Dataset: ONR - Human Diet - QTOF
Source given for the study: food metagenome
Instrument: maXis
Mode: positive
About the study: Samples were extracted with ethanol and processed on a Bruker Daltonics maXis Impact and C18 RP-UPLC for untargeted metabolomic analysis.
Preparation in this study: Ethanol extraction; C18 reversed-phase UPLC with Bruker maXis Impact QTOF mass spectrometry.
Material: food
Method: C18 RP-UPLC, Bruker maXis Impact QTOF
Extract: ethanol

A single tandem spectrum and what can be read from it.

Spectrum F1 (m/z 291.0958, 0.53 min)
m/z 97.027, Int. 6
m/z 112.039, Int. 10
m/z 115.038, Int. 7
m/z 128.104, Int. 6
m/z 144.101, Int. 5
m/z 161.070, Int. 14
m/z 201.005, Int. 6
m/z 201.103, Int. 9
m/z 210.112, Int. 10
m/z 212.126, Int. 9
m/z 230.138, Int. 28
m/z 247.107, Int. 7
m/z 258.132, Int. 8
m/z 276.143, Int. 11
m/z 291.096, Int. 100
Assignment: Precursor loses CO2 to 247.107. Fragments with one fitting formula: 112.039 C5H6NO2+.
